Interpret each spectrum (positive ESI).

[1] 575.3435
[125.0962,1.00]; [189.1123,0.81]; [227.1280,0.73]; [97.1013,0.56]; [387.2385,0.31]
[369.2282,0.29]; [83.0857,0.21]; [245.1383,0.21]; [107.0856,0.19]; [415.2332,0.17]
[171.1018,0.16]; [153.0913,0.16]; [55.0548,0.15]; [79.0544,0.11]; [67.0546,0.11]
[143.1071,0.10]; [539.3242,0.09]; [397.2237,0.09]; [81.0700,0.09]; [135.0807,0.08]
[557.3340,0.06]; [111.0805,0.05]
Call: Ion formula probably C29H51O11+. RT = 5.5 min.
Peak formulas, by exact mass: 557.3340 C29H49O10+ | 539.3242 C29H47O9+ | 415.2332 C21H35O8+ | 397.2237 C21H33O7+ | 387.2385 C20H35O7+ | 369.2282 C20H33O6+ | 245.1383 C12H21O5+ | 227.1280 C12H19O4+ | 189.1123 C9H17O4+ | 171.1018 C9H15O3+ | 153.0913 C9H13O2+ | 143.1071 C8H15O2+ | 135.0807 C9H11O+ | 125.0962 C8H13O+ | 111.0805 C7H11O+ | 107.0856 C8H11+ | 97.1013 C7H13+ | 83.0857 C6H11+ | 81.0700 C6H9+ | 79.0544 C6H7+ | 67.0546 C5H7+ | 55.0548 C4H7+

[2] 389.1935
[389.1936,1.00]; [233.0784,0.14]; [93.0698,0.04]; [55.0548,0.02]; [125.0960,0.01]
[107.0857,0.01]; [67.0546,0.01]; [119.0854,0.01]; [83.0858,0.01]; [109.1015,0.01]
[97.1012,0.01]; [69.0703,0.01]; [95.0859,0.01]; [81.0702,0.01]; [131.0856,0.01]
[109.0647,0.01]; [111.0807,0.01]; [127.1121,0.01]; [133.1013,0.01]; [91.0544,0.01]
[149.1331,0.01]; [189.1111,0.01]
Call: Likely formula C20H30O6 ([M+Na]+, ion C20H30NaO6+). RT = 5.5 min.
Peak formulas, by exact mass: 389.1936 C20H30NaO6+ (precursor) | 233.0784 C11H14NaO4+ | 149.1331 C11H17+ | 133.1013 C10H13+ | 131.0856 C10H11+ | 127.1121 C8H15O+ | 125.0960 C8H13O+ | 119.0854 C9H11+ | 111.0807 C7H11O+ | 109.1015 C8H13+ | 109.0647 C7H9O+ | 107.0857 C8H11+ | 97.1012 C7H13+ | 95.0859 C7H11+ | 93.0698 C7H9+ | 91.0544 C7H7+ | 83.0858 C6H11+ | 81.0702 C6H9+ | 69.0703 C5H9+ | 67.0546 C5H7+ | 55.0548 C4H7+

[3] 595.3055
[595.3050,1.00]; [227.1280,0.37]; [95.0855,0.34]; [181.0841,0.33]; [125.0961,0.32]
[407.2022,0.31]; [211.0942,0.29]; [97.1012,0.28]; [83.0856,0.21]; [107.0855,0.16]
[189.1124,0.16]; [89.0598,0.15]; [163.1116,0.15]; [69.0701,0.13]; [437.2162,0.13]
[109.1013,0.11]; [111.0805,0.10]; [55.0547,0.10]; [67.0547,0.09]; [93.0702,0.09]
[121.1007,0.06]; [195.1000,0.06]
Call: Fragments with one fitting formula: 125.0961 C8H13O+, 111.0805 C7H11O+, 109.1013 C8H13+, 107.0855 C8H11+, 97.1012 C7H13+, 95.0855 C7H11+, 93.0702 C7H9+, 89.0598 C4H9O2+, 83.0856 C6H11+, 69.0701 C5H9+, 67.0547 C5H7+, 55.0547 C4H7+. RT = 5.6 min

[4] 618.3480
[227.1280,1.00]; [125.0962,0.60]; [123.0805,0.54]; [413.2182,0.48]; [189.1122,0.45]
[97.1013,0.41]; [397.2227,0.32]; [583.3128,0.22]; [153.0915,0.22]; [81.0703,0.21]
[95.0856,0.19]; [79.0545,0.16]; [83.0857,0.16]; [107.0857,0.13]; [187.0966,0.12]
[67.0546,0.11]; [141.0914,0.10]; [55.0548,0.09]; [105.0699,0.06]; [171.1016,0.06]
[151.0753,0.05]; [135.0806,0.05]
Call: Ion formula probably C30H52NO12+. This ion alone may not settle the call. RT = 5.5 min.
Peak formulas, by exact mass: 583.3128 C30H47O11+ | 413.2182 C21H33O8+ | 397.2227 C21H33O7+ | 227.1280 C12H19O4+ | 189.1122 C9H17O4+ | 187.0966 C9H15O4+ | 171.1016 C9H15O3+ | 153.0915 C9H13O2+ | 151.0753 C9H11O2+ | 141.0914 C8H13O2+ | 135.0806 C9H11O+ | 125.0962 C8H13O+ | 123.0805 C8H11O+ | 107.0857 C8H11+ | 105.0699 C8H9+ | 97.1013 C7H13+ | 95.0856 C7H11+ | 83.0857 C6H11+ | 81.0703 C6H9+ | 79.0545 C6H7+ | 67.0546 C5H7+ | 55.0548 C4H7+

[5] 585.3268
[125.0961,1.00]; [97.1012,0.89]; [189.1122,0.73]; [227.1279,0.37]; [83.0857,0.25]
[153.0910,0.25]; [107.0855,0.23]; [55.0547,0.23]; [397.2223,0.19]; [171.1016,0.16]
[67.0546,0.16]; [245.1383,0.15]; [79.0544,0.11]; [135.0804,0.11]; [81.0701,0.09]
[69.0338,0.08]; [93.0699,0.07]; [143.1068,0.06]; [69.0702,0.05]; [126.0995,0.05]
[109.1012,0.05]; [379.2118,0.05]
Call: Ion formula probably C30H49O11+. RT = 5.6 min.
Peak formulas, by exact mass: 397.2223 C21H33O7+ | 379.2118 C21H31O6+ | 245.1383 C12H21O5+ | 227.1279 C12H19O4+ | 189.1122 C9H17O4+ | 171.1016 C9H15O3+ | 153.0910 C9H13O2+ | 143.1068 C8H15O2+ | 135.0804 C9H11O+ | 125.0961 C8H13O+ | 109.1012 C8H13+ | 107.0855 C8H11+ | 97.1012 C7H13+ | 93.0699 C7H9+ | 83.0857 C6H11+ | 81.0701 C6H9+ | 79.0544 C6H7+ | 69.0702 C5H9+ | 69.0338 C4H5O+ | 67.0546 C5H7+ | 55.0547 C4H7+

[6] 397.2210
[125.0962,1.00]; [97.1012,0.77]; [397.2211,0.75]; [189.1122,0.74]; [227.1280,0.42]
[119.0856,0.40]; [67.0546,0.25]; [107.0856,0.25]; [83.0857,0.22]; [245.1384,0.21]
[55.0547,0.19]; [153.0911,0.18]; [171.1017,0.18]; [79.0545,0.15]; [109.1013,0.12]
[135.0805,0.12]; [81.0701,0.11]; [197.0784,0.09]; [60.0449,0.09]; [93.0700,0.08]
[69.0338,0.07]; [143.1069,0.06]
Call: Ion formula probably C21H33O7+. This ion alone may not settle the call. RT = 5.6 min.
Peak formulas, by exact mass: 397.2211 C21H33O7+ (precursor) | 245.1384 C12H21O5+ | 227.1280 C12H19O4+ | 189.1122 C9H17O4+ | 171.1017 C9H15O3+ | 153.0911 C9H13O2+ | 143.1069 C8H15O2+ | 135.0805 C9H11O+ | 125.0962 C8H13O+ | 119.0856 C9H11+ | 109.1013 C8H13+ | 107.0856 C8H11+ | 97.1012 C7H13+ | 93.0700 C7H9+ | 83.0857 C6H11+ | 81.0701 C6H9+ | 79.0545 C6H7+ | 69.0338 C4H5O+ | 67.0546 C5H7+ | 55.0547 C4H7+

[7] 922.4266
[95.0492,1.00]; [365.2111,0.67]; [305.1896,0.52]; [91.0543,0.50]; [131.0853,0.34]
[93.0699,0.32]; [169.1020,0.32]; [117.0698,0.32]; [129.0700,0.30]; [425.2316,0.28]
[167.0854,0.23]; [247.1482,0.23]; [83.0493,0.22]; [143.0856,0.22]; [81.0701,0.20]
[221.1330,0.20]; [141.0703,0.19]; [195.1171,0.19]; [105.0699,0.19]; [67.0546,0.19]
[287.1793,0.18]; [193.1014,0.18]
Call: Fragments with one fitting formula: 169.1020 C13H13+, 143.0856 C11H11+, 141.0703 C11H9+, 131.0853 C10H11+, 129.0700 C10H9+, 117.0698 C9H9+, 105.0699 C8H9+, 95.0492 C6H7O+, 93.0699 C7H9+, 91.0543 C7H7+, 83.0493 C5H7O+, 81.0701 C6H9+, 67.0546 C5H7+. RT = 5.6 min

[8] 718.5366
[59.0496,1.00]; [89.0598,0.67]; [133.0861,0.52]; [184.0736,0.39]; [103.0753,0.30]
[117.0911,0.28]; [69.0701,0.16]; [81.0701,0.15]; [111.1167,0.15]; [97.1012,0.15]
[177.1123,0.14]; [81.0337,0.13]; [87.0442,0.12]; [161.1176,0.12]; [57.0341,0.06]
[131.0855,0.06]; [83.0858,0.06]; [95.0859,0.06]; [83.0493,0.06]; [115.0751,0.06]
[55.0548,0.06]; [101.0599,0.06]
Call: Formula candidates: C39H77NO8P+, score 0.82. If right, neutral C39H76NO8P, [M+H]+. Assuming C39H77NO8P+: fragments: 184.0736 C5H15NO4P+, 161.1176 C8H17O3+, 131.0855 C10H11+, 117.0911 C6H13O2+, 115.0751 C6H11O2+, 111.1167 C8H15+, 103.0753 C5H11O2+, 101.0599 C5H9O2+, 97.1012 C7H13+, 95.0859 C7H11+, 87.0442 C4H7O2+, 83.0858 C6H11+, 83.0493 C5H7O+, 81.0701 C6H9+, 81.0337 C5H5O+, 69.0701 C5H9+, 59.0496 C3H7O+, 57.0341 C3H5O+, 55.0548 C4H7+. RT = 5.5 min

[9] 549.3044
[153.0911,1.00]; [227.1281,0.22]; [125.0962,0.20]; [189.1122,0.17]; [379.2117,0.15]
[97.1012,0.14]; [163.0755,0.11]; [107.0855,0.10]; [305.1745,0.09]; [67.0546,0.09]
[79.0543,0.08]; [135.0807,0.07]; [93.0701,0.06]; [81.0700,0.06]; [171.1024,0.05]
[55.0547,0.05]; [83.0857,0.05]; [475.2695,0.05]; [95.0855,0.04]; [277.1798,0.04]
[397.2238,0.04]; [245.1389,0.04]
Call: Fragments with one fitting formula: 171.1024 C9H15O3+, 135.0807 C9H11O+, 125.0962 C8H13O+, 107.0855 C8H11+, 97.1012 C7H13+, 93.0701 C7H9+, 81.0700 C6H9+, 79.0543 C6H7+, 67.0546 C5H7+. Formula candidates: C30H45O9+, score 0.43. RT = 5.6 min

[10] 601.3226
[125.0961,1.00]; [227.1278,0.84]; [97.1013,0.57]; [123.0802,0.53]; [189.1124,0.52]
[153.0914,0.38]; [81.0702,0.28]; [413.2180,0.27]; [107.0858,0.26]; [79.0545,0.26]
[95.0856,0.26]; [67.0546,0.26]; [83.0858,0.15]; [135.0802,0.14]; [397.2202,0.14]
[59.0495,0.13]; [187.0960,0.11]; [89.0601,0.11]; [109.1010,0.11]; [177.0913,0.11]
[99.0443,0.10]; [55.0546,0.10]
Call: Likely formula C30H48O12 ([M+H]+, ion C30H49O12+). A better scan would help confirm this. RT = 5.5 min.
Peak formulas, by exact mass: 413.2180 C21H33O8+ | 227.1278 C12H19O4+ | 189.1124 C9H17O4+ | 187.0960 C9H15O4+ | 177.0913 C11H13O2+ | 153.0914 C9H13O2+ | 135.0802 C9H11O+ | 125.0961 C8H13O+ | 123.0802 C8H11O+ | 109.1010 C8H13+ | 107.0858 C8H11+ | 99.0443 C5H7O2+ | 97.1013 C7H13+ | 95.0856 C7H11+ | 89.0601 C4H9O2+ | 83.0858 C6H11+ | 81.0702 C6H9+ | 79.0545 C6H7+ | 67.0546 C5H7+ | 59.0495 C3H7O+ | 55.0546 C4H7+

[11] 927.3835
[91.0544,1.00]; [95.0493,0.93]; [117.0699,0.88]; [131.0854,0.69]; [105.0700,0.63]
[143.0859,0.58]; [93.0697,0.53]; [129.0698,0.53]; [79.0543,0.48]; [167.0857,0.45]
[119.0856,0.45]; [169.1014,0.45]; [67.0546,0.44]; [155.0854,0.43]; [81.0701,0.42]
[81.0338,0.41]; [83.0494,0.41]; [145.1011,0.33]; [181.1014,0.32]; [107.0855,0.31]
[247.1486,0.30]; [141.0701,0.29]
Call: Fragments with one fitting formula: 169.1014 C13H13+, 155.0854 C12H11+, 145.1011 C11H13+, 143.0859 C11H11+, 141.0701 C11H9+, 131.0854 C10H11+, 129.0698 C10H9+, 119.0856 C9H11+, 117.0699 C9H9+, 107.0855 C8H11+, 105.0700 C8H9+, 95.0493 C6H7O+, 93.0697 C7H9+, 91.0544 C7H7+, 83.0494 C5H7O+, 81.0701 C6H9+, 81.0338 C5H5O+, 79.0543 C6H7+, 67.0546 C5H7+. RT = 5.5 min

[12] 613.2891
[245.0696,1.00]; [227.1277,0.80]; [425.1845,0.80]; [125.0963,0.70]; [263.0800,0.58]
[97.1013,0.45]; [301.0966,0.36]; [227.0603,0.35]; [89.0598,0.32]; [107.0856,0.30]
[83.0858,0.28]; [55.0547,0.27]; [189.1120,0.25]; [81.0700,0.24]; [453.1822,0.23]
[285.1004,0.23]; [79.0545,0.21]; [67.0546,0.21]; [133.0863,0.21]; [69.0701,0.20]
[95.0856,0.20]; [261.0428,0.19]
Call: Fragments with one fitting formula: 133.0863 C6H13O3+, 125.0963 C8H13O+, 107.0856 C8H11+, 97.1013 C7H13+, 95.0856 C7H11+, 89.0598 C4H9O2+, 83.0858 C6H11+, 81.0700 C6H9+, 79.0545 C6H7+, 69.0701 C5H9+, 67.0546 C5H7+, 55.0547 C4H7+. RT = 5.5 min

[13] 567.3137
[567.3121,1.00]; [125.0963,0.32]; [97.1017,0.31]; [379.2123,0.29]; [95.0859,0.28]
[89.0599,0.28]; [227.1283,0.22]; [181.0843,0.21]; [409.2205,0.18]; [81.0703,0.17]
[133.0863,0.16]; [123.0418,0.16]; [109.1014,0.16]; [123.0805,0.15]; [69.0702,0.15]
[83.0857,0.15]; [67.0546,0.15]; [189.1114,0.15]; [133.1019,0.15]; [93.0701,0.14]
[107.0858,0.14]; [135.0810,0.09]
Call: Fragments with one fitting formula: 135.0810 C9H11O+, 133.1019 C10H13+, 133.0863 C6H13O3+, 125.0963 C8H13O+, 123.0805 C8H11O+, 109.1014 C8H13+, 107.0858 C8H11+, 97.1017 C7H13+, 95.0859 C7H11+, 93.0701 C7H9+, 89.0599 C4H9O2+, 83.0857 C6H11+, 81.0703 C6H9+, 69.0702 C5H9+, 67.0546 C5H7+. Formula candidates: C28H48NaO10+, score 0.28. RT = 5.5 min

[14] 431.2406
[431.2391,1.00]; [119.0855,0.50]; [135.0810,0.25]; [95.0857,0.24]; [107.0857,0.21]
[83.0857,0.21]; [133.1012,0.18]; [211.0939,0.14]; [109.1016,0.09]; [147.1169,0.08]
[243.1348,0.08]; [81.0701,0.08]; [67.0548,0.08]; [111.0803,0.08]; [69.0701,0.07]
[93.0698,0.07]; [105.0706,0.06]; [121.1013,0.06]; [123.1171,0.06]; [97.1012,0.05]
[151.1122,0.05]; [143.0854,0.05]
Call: Likely formula C23H36O6 ([M+Na]+, ion C23H36NaO6+). A better scan would help confirm this. RT = 5.5 min.
Peak formulas, by exact mass: 431.2391 C23H36NaO6+ (precursor) | 243.1348 C14H20NaO2+ | 211.0939 C9H16NaO4+ | 151.1122 C10H15O+ | 147.1169 C11H15+ | 143.0854 C11H11+ | 135.0810 C9H11O+ | 133.1012 C10H13+ | 123.1171 C9H15+ | 119.0855 C9H11+ | 111.0803 C7H11O+ | 109.1016 C8H13+ | 107.0857 C8H11+ | 105.0706 C8H9+ | 97.1012 C7H13+ | 95.0857 C7H11+ | 93.0698 C7H9+ | 83.0857 C6H11+ | 81.0701 C6H9+ | 69.0701 C5H9+ | 67.0548 C5H7+

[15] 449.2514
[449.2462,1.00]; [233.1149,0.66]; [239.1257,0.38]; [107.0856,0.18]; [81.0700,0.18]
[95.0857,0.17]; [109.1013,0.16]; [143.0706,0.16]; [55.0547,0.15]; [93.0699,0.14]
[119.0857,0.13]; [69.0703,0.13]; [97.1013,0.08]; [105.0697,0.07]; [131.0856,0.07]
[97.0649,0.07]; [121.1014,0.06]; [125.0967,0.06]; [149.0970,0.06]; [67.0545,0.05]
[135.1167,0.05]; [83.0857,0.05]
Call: Fragments with one fitting formula: 143.0706 C7H11O3+, 135.1167 C10H15+, 131.0856 C10H11+, 125.0967 C8H13O+, 119.0857 C9H11+, 109.1013 C8H13+, 107.0856 C8H11+, 105.0697 C8H9+, 97.1013 C7H13+, 97.0649 C6H9O+, 95.0857 C7H11+, 93.0699 C7H9+, 83.0857 C6H11+, 81.0700 C6H9+, 69.0703 C5H9+, 67.0545 C5H7+, 55.0547 C4H7+. Formula candidates: C23H38NaO7+, score 0.10. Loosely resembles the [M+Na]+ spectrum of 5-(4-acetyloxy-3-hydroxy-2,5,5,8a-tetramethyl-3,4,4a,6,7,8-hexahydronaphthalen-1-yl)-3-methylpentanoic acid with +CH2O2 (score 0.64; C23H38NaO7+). RT = 5.5 min

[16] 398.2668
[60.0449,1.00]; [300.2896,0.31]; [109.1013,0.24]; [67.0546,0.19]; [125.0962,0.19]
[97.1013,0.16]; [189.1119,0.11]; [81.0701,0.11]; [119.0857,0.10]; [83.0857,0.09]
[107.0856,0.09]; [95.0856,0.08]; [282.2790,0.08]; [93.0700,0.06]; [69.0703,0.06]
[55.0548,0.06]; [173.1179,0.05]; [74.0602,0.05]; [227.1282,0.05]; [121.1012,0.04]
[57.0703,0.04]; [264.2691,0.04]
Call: A weak lead: SPBP 18:0;O3, C18H40NO6P, [M+H]+. RT = 5.5 min.
Peak formulas, by exact mass: 300.2896 C18H38NO2+ | 173.1179 C9H17O3+ | 125.0962 C8H13O+ | 119.0857 C9H11+ | 109.1013 C8H13+ | 107.0856 C8H11+ | 97.1013 C7H13+ | 95.0856 C7H11+ | 93.0700 C7H9+ | 83.0857 C6H11+ | 81.0701 C6H9+ | 74.0602 C3H8NO+ | 69.0703 C5H9+ | 67.0546 C5H7+ | 60.0449 C2H6NO+ | 57.0703 C4H9+ | 55.0548 C4H7+

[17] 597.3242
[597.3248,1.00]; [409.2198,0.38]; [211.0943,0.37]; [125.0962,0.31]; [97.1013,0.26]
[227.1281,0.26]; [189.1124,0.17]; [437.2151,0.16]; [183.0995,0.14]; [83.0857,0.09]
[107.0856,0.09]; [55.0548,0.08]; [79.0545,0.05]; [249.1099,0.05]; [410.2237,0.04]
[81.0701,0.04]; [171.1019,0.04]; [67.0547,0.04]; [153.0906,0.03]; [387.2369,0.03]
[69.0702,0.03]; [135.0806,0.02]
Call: Ion formula probably C29H50NaO11+. RT = 5.5 min.
Peak formulas, by exact mass: 597.3248 C29H50NaO11+ (precursor) | 437.2151 C21H34NaO8+ | 409.2198 C20H34NaO7+ | 249.1099 C12H18NaO4+ | 227.1281 C12H19O4+ | 211.0943 C9H16NaO4+ | 189.1124 C9H17O4+ | 183.0995 C8H16NaO3+ | 171.1019 C9H15O3+ | 153.0906 C9H13O2+ | 135.0806 C9H11O+ | 125.0962 C8H13O+ | 107.0856 C8H11+ | 97.1013 C7H13+ | 83.0857 C6H11+ | 81.0701 C6H9+ | 79.0545 C6H7+ | 69.0702 C5H9+ | 67.0547 C5H7+ | 55.0548 C4H7+

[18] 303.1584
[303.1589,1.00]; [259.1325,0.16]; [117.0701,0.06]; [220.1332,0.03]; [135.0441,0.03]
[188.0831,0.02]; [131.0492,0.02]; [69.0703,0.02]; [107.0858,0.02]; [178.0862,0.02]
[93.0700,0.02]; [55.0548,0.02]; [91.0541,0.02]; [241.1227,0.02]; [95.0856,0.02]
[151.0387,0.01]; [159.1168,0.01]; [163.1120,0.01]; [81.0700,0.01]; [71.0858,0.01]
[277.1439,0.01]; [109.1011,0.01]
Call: Formula candidates: C18H23O4+, score 0.72. Assuming C18H23O4+: fragment formulas: 277.1439 C16H21O4+, 259.1325 C16H19O3+, 241.1227 C16H17O2+, 163.1120 C11H15O+, 159.1168 C12H15+, 151.0387 C8H7O3+, 135.0441 C8H7O2+, 131.0492 C9H7O+, 117.0701 C9H9+, 109.1011 C8H13+, 107.0858 C8H11+, 95.0856 C7H11+, 93.0700 C7H9+, 91.0541 C7H7+, 81.0700 C6H9+, 71.0858 C5H11+, 69.0703 C5H9+, 55.0548 C4H7+. RT = 5.6 min

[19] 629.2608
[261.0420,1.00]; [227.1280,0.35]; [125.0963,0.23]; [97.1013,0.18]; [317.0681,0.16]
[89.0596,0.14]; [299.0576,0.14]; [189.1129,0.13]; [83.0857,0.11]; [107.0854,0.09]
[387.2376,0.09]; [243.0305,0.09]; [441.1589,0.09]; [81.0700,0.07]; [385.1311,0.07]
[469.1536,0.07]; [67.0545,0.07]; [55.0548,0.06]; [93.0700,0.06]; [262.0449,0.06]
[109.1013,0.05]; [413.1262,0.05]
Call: Fragments with one fitting formula: 125.0963 C8H13O+, 109.1013 C8H13+, 107.0854 C8H11+, 97.1013 C7H13+, 93.0700 C7H9+, 89.0596 C4H9O2+, 83.0857 C6H11+, 81.0700 C6H9+, 67.0545 C5H7+, 55.0548 C4H7+. RT = 5.5 min

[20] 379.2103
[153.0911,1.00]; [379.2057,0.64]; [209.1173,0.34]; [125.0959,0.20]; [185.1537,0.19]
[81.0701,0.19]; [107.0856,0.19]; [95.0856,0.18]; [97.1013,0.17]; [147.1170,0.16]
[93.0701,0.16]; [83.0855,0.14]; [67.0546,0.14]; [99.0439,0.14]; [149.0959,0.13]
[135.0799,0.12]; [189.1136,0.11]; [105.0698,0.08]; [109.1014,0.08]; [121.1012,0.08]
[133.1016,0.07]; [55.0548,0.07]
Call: Formula candidates: C21H31O6+, score 0.53. Assuming C21H31O6+: fragment formulas: 209.1173 C12H17O3+, 185.1537 C11H21O2+, 153.0911 C9H13O2+, 149.0959 C10H13O+, 147.1170 C11H15+, 135.0799 C9H11O+, 133.1016 C10H13+, 125.0959 C8H13O+, 109.1014 C8H13+, 107.0856 C8H11+, 105.0698 C8H9+, 99.0439 C5H7O2+, 97.1013 C7H13+, 95.0856 C7H11+, 93.0701 C7H9+, 83.0855 C6H11+, 81.0701 C6H9+, 67.0546 C5H7+, 55.0548 C4H7+. RT = 5.6 min

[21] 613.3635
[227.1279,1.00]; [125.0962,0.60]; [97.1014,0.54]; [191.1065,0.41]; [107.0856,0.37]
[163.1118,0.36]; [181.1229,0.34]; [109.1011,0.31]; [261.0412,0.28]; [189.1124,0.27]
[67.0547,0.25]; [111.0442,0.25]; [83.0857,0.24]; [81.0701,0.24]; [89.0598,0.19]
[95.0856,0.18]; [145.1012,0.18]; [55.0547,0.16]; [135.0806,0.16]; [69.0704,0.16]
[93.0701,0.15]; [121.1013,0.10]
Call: Fragments with one fitting formula: 163.1118 C11H15O+, 145.1012 C11H13+, 135.0806 C9H11O+, 125.0962 C8H13O+, 111.0442 C6H7O2+, 109.1011 C8H13+, 107.0856 C8H11+, 97.1014 C7H13+, 95.0856 C7H11+, 93.0701 C7H9+, 89.0598 C4H9O2+, 83.0857 C6H11+, 81.0701 C6H9+, 69.0704 C5H9+, 67.0547 C5H7+, 55.0547 C4H7+. Formula candidates: C38H49N2O5+, score 0.17. RT = 5.5 min

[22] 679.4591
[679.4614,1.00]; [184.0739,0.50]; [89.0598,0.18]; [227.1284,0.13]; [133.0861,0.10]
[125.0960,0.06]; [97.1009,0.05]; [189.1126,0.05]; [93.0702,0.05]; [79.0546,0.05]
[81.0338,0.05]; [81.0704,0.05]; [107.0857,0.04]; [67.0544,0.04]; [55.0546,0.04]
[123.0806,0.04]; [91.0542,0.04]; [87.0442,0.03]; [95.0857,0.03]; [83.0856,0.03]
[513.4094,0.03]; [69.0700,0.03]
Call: Fragments with one fitting formula: 133.0861 C6H13O3+, 125.0960 C8H13O+, 123.0806 C8H11O+, 107.0857 C8H11+, 97.1009 C7H13+, 95.0857 C7H11+, 93.0702 C7H9+, 91.0542 C7H7+, 89.0598 C4H9O2+, 87.0442 C4H7O2+, 83.0856 C6H11+, 81.0704 C6H9+, 81.0338 C5H5O+, 79.0546 C6H7+, 69.0700 C5H9+, 67.0544 C5H7+, 55.0546 C4H7+. RT = 5.5 min

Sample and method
MS platform: Q Exactive
Method: C18 RP-UHPLC Q Exactive positive
Run type: blank
Dataset: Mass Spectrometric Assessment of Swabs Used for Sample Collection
Keywords: Swab, metabolomics, GNPS, feces
